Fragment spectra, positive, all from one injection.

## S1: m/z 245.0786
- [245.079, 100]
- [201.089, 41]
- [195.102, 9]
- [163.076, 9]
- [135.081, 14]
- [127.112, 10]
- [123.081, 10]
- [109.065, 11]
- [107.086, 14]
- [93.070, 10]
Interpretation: Best ion formula, uncertain: C12H14NaO4+. tR 6.9 min.
Peak assignments: 93.070 = C7H9+ (C5H5NaO4 lost); 107.086 = C8H11+ (C4H3NaO4 lost); 109.065 = C7H9O+ (C5H5NaO3 lost); 135.081 = C9H11O+ (C3H3NaO3 lost); 163.076 = C10H11O2+ (C2H3NaO2 lost); 201.089 = C11H14NaO2+ (CO2 lost); 245.079 = C12H14NaO4+ (precursor)

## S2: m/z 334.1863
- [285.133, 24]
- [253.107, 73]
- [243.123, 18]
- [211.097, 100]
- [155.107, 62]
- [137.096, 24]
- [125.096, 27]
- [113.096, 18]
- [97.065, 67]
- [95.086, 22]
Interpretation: Neutral losses: C3H9NO2 to 243.123. Ranked ion formulas (unconfirmed): C15H28NO7+, score 0.65. The first would be C15H24O7 as [M+NH4]+. Assuming C15H28NO7+: fragments: 285.133 C14H21O6+, 253.107 C13H17O5+, 243.123 C12H19O5+, 155.107 C9H15O2+, 125.096 C8H13O+, 113.096 C7H13O+, 97.065 C6H9O+, 95.086 C7H11+. tR 6.9 min.

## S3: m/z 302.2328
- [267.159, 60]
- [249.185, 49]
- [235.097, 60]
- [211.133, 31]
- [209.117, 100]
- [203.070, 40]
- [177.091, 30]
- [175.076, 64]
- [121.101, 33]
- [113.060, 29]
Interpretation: Ion C16H32NO4+, likely [M+NH4]+ of C16H28O4; structure open. Much of the strong signal is not assigned to this ion. tR 6.8 min.

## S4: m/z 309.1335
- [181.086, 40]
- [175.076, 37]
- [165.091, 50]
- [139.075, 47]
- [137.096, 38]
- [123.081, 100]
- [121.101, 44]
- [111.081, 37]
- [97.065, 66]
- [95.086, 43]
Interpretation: Ion C16H21O6+, likely [M+H]+ of C16H20O6; structure open. tR 7.0 min.
Peak assignments: 95.086 = C7H11+; 97.065 = C6H9O+; 111.081 = C7H11O+ (C9H10O5 lost); 139.075 = C8H11O2+ (C8H10O4 lost); 165.091 = C10H13O2+ (C6H8O4 lost); 175.076 = C11H11O2+ (C5H10O4 lost); 181.086 = C10H13O3+ (C6H8O3 lost)
Possible structures for C16H20O6 [M+H]+ (probability): Nemanifuranone F, CC=CC1(C(C)CC2=C(C)C(=O)C(O)O2)OC(=O)C(O)=C1C (0.07); COC1OC2(OC(=O)C3(C)OC32)C(O)C12C1CC=C(C)C2C1 (0.03); not listed (0.90)

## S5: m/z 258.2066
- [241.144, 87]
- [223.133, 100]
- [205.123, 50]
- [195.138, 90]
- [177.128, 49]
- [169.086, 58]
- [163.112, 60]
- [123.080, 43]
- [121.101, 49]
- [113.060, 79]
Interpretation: Best ion formula, uncertain: C14H28NO3+. The call may need more than this one scan. tR 6.7 min.
Peak assignments: 113.060 = C6H9O2+ (C8H19NO lost); 163.112 = C11H15O+ (C3H13NO2 lost); 177.128 = C12H17O+ (C2H11NO2 lost); 195.138 = C12H19O2+ (C2H9NO lost)

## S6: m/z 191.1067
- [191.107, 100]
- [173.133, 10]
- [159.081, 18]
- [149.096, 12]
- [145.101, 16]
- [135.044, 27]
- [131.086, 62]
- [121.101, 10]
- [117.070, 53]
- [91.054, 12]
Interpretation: Ion formula C12H15O2+; adduct and structure open. A better scan would help confirm this. tR 7.0 min.
Peak assignments: 91.054 = C7H7+ (C5H8O2 lost); 117.070 = C9H9+ (C3H6O2 lost); 131.086 = C10H11+ (C2H4O2 lost); 135.044 = C8H7O2+ (C4H8 lost); 145.101 = C11H13+ (CH2O2 lost); 149.096 = C10H13O+ (C2H2O lost); 159.081 = C11H11O+ (CH4O lost); 191.107 = C12H15O2+ (precursor)

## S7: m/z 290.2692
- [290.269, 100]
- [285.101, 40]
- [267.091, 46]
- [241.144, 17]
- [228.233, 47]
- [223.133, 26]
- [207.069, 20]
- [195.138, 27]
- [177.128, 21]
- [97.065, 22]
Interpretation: Best ion formula, uncertain: C16H36NO3+. Much of the strong signal is not assigned to this ion. tR 6.9 min.

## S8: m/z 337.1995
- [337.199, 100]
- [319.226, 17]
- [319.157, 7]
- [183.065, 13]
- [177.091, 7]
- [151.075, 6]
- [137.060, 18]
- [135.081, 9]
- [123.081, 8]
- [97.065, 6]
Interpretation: Low-mass fragments fit 137.060 C8H9O2+, 135.081 C9H11O+, 97.065 C6H9O+. tR 6.9 min.

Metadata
Sample origin: Pseudo-nitzschia cuspidata
Instrument: Q Exactive
Study design: Cultures of the diatom Pseudo-nitzschia cuspidata treated with jasmonic acid were analysed by LC-MS on a Q Exactive, alongside domoic acid and related standards, blanks and QC runs.
Sample: method: Q Exactive; treatment: jasmonic acid
Study: 220420 PcuspJA EnvMetabOrbi
Repository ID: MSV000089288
